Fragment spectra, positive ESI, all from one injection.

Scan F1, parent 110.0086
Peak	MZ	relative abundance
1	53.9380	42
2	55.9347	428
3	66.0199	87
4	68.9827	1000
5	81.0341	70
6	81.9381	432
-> Reads as inorganic or metal-containing ion. (p = 0.80).

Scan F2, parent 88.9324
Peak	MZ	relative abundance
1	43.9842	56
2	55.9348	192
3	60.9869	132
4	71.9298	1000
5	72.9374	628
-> Reads as inorganic or metal-containing ion. (p = 0.80).

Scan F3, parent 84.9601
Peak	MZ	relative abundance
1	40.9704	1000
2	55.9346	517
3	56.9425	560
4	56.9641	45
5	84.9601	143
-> Reads as inorganic or metal-containing ion. (p = 0.80).

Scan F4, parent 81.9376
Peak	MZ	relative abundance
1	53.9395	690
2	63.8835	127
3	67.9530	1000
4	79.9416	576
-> Reads as inorganic or metal-containing ion. (p = 0.65).

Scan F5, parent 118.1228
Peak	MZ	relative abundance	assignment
1	44.0500	763	C2H6N+ loss of C4H10O
2	45.0342	397	C2H5O+ loss of C4H11N
3	46.0655	67	C2H8N+ loss of C4H8O
4	58.0656	868	C3H8N+ loss of C3H8O
5	59.0732	1000
6	72.0811	626	C4H10N+ loss of C2H6O
7	72.9368	207
8	74.0962	213	C4H12N+ loss of C2H4O
9	100.1120	295	C6H14N+ loss of H2O
10	118.1222	142	precursor
-> Likely N,N-Diethylethanolamine, CCN(CC)CCO (C6H15NO, [M+H]+). (p = 0.80).
Candidates for C6H15NO [M+H]+, with the chance of each: 80% N,N-Diethylethanolamine, CCN(CC)CCO | 20% none of these

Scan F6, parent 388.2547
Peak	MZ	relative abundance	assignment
1	45.0343	762	C2H5O+
2	87.0446	41	C4H7O2+
3	89.0600	1000	C4H9O2+ from *CCOCCO
4	133.0858	555	C6H13O3+ from *CCOCCOCCO
5	177.1117	119	C8H17O4+ from *CCOCCOCCOCCO
-> Likely Octaethylene glycol, OCCOCCOCCOCCOCCOCCOCCOCCO (C16H34O9, [M+NH4]+). Likely class: Organooxygen compounds. (p = 0.87).
Candidates for C16H34O9 [M+NH4]+, with the chance of each: 87% Octaethylene glycol, OCCOCCOCCOCCOCCOCCOCCOCCO | 13% none of these

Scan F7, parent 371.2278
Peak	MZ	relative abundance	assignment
1	45.0342	1000	C2H5O+
2	89.0599	865	C4H9O2+ from *CCOCCO
3	133.0859	289	C6H13O3+ from *CCOCCOCCO
4	177.1123	43	C8H17O4+ from *CCOCCOCCOCCO
-> Likely Octaethylene glycol, OCCOCCOCCOCCOCCOCCOCCOCCO (C16H34O9, [M+H]+). (p = 0.77).
Candidates for C16H34O9 [M+H]+, with the chance of each: 77% Octaethylene glycol, OCCOCCOCCOCCOCCOCCOCCOCCO | 6% CCOCCOCCOCCOOCCOCCOCCOCCO | 17% none of these

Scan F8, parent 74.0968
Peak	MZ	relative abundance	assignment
1	44.0502	170	C2H6N+ loss of C2H6
2	46.0655	1000	C2H8N+ loss of C2H4
3	49.9876	86
4	56.9350	155
5	58.0286	85
6	74.0970	657	precursor
-> Best ion formula, uncertain: C4H12N+. (p = 0.50).

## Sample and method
Source: Homo sapiens
Mass spectrometer: 6545 Q-TOF LC/MS
Study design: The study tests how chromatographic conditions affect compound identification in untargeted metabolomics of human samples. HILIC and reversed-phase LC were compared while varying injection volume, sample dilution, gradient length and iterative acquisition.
Dose: 05 uL injection
Title: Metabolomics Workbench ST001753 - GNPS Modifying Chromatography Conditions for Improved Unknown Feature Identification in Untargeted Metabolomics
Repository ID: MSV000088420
